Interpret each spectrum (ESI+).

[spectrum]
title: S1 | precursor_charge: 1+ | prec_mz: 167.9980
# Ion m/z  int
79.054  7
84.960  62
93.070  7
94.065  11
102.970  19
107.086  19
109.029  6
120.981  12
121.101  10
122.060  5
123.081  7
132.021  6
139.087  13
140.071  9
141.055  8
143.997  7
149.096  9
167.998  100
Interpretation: Neutral losses: HCl to 132.021. No formula scored well. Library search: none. RT = 144 s

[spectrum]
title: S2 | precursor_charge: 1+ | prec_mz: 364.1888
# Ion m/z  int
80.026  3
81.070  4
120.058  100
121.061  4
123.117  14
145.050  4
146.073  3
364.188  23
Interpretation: Ion C17H31ClNO5+, likely [M+H]+ of C17H30ClNO5; structure open. RT = 142 s.
Possible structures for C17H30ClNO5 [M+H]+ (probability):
CC1(C)CC(OC(=O)CCC(=O)OCCO)CC(C)(C)N1CCCl (in silico): 0.18
something else: 0.82
Annotated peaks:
m/z 120.058 C5H11ClN+
m/z 123.117 C9H15+
m/z 364.188 C17H31ClNO5+ precursor

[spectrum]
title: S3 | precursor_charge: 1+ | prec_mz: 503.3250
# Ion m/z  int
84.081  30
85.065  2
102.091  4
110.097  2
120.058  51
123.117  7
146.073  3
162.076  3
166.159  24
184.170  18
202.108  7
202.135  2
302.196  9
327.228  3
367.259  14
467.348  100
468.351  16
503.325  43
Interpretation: Neutral losses: HCl to 467.348. Fragments with one fitting formula: 166.159 C11H20N+, 123.117 C9H15+, 84.081 C5H10N+. Possible markers: 84.081 (lysine or pipecolate immonium). No formula scored well. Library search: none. RT = 146 s

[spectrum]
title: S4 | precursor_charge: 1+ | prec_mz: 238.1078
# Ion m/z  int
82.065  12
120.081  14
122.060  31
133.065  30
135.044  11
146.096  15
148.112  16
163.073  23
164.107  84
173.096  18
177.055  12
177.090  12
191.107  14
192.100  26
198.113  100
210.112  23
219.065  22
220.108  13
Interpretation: Neutral losses: CO to 210.112, C2H2O3 to 164.107. Tentative formulas, best first: C12H16NO4+ (score 0.76, explains 73%). The first would be C12H15NO4 as [M+H]+. Assuming C12H16NO4+: peaks explained: 210.112 C11H16NO3+, 177.055 C10H9O3+, 164.107 C10H14NO+, 148.112 C10H14N+, 146.096 C10H12N+, 135.044 C8H7O2+, 133.065 C9H9O+, 122.060 C7H8NO+, 120.081 C8H10N+, 82.065 C5H8N+. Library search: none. RT = 143 s

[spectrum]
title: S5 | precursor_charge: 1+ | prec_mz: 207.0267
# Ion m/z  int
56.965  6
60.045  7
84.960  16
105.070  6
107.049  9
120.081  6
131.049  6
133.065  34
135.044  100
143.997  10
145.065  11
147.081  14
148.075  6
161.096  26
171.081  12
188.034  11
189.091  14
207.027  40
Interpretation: Tentative composition C8H8NaO5+. This ion alone may not settle the call. RT = 140 s

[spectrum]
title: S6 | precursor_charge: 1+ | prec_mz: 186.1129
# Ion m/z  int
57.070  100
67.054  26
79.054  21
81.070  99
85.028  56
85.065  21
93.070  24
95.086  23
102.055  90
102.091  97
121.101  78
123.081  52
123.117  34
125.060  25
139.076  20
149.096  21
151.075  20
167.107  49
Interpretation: Ion C9H16NO3+, likely [M+H]+ of C9H15NO3; structure open. RT = 140 s.
Possible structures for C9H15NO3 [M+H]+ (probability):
CC(=O)CC(=O)NC(=O)CC(C)C (in silico): 0.07
2-methyl-N-(3-oxobutanoyl)butanamide, CCC(C)C(=O)NC(=O)CC(C)=O: 0.06
N-(3-oxobutanoyl)pentanamide, CCCCC(=O)NC(=O)CC(C)=O: 0.04
something else: 0.83
Annotated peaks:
m/z 57.070 C4H9+ (C5H7NO3 lost)
m/z 67.054 C5H7+ (C4H9NO3 lost)
m/z 79.054 C6H7+ (C3H9NO3 lost)
m/z 81.070 C6H9+ (C3H7NO3 lost)
m/z 85.028 C4H5O2+ (C5H11NO lost)
m/z 85.065 C5H9O+ (C4H7NO2 lost)
m/z 93.070 C7H9+ (C2H7NO3 lost)
m/z 95.086 C7H11+ (C2H5NO3 lost)
m/z 102.055 C4H8NO2+ (C5H8O lost)
m/z 102.091 C5H12NO+ (C4H4O2 lost)
m/z 123.081 C8H11O+ (CH5NO2 lost)
m/z 125.060 C7H9O2+ (C2H7NO lost)
m/z 139.076 C8H11O2+ (CH5NO lost)
m/z 151.075 C9H11O2+ (H2O + NH3 lost)

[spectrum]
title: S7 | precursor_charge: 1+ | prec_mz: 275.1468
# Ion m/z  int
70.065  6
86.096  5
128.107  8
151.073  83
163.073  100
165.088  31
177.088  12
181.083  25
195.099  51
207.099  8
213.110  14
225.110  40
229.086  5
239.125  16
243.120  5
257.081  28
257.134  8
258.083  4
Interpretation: Tentative composition C9H19N6O4+. RT = 141 s.
Possible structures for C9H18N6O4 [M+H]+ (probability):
COCN(CO)c1nc(N)nc(N(CO)COC)n1 (in silico): 0.09
COCN(COC)c1nc(N)nc(N(CO)CO)n1: 0.07
COCNc1nc(NCOC)nc(N(CO)CO)n1: 0.04
something else: 0.80
Annotated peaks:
m/z 70.065 C4H8N+
m/z 86.096 C5H12N+ (C4H7N5O4 lost)
m/z 163.073 C6H7N6+ (C3H12O4 lost)
m/z 165.088 C6H9N6+ (C3H10O4 lost)
m/z 177.088 C7H9N6+ (C2H10O4 lost)
m/z 181.083 C6H9N6O+ (C3H10O3 lost)
m/z 195.099 C7H11N6O+ (C2H8O3 lost)
m/z 207.099 C8H11N6O+ (CH8O3 lost)
m/z 213.110 C7H13N6O2+ (C2H6O2 lost)
m/z 225.110 C8H13N6O2+ (CH6O2 lost)
m/z 239.125 C9H15N6O2+ (2 H2O lost)
m/z 243.120 C8H15N6O3+ (CH4O lost)

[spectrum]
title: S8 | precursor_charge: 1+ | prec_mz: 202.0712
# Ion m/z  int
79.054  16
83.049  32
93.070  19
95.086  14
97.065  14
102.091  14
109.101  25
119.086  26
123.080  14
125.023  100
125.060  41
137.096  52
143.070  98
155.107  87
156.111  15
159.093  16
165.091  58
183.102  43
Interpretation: Tentative composition C8H12NO5+. RT = 137 s

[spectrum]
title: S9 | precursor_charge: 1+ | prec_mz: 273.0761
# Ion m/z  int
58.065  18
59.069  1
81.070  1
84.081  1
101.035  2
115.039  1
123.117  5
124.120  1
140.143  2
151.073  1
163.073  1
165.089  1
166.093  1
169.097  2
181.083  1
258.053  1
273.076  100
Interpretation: Tentative composition C15H13O5+. RT = 144 s

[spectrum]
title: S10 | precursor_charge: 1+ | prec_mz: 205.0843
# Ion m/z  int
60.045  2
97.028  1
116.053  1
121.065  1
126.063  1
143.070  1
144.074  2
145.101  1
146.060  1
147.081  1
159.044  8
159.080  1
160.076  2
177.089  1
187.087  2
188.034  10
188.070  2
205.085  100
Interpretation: Tentative composition C10H14NaO3+. This scan alone may not settle the call. RT = 139 s

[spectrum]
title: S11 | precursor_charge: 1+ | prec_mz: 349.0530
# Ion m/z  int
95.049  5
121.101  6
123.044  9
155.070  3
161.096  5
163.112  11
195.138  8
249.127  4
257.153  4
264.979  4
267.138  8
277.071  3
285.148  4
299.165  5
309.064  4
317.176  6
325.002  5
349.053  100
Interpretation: Fragments with one fitting formula: 155.070 C8H11O3+, 123.044 C7H7O2+, 121.101 C9H13+, 95.049 C6H7O+. No formula scored well. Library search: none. RT = 137 s

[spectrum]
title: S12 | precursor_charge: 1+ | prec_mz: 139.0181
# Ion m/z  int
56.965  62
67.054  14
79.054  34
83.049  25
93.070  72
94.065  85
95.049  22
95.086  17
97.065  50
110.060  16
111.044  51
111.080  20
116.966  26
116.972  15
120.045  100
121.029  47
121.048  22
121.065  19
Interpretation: No formula scored well. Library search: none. RT = 143 s

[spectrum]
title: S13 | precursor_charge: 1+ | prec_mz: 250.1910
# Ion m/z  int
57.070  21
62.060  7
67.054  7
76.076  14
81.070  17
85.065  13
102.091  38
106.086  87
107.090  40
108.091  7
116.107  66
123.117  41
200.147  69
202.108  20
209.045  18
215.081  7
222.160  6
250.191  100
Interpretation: Fragments with one fitting formula: 123.117 C9H15+, 116.107 C6H14NO+, 102.091 C5H12NO+, 85.065 C5H9O+, 81.070 C6H9+, 76.076 C3H10NO+, 67.054 C5H7+, 62.060 C2H8NO+, 57.070 C4H9+. No formula scored well. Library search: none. RT = 139 s

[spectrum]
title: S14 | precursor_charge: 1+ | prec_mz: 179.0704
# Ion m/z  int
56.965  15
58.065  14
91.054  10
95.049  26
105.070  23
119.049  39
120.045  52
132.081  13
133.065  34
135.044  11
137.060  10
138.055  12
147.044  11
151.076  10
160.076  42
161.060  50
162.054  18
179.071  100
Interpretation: Ion C10H11O3+, likely [M+H]+ of C10H10O3; structure open. RT = 135 s.
Annotated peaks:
m/z 91.054 C7H7+ (C3H4O3 lost)
m/z 95.049 C6H7O+ (C4H4O2 lost)
m/z 105.070 C8H9+ (C2H2O3 lost)
m/z 119.049 C8H7O+ (C2H4O2 lost)
m/z 133.065 C9H9O+ (CH2O2 lost)
m/z 135.044 C8H7O2+ (C2H4O lost)
m/z 137.060 C8H9O2+ (C2H2O lost)
m/z 147.044 C9H7O2+ (CH4O lost)
m/z 151.076 C9H11O2+ (CO lost)
m/z 161.060 C10H9O2+ (H2O lost)
m/z 179.071 C10H11O3+ precursor

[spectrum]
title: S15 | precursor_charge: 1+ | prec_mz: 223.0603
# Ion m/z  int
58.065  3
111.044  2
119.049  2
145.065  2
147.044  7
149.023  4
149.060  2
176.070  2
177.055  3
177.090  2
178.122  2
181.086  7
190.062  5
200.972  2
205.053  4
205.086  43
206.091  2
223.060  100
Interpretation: Ion C11H11O5+, likely [M+H]+ of C11H10O5; structure open. RT = 137 s

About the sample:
Species: Alternaria
MS platform: Q Exactive
Preparation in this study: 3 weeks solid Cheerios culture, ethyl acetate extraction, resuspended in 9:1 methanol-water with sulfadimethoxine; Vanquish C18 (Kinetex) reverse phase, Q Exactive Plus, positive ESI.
This injection: material: fungal culture extract; method: C18 reverse phase, positive ESI, Q Exactive; time: 3 weeks; extract: ethyl acetate
Project: Chemical and Genetic Fungal Diversity
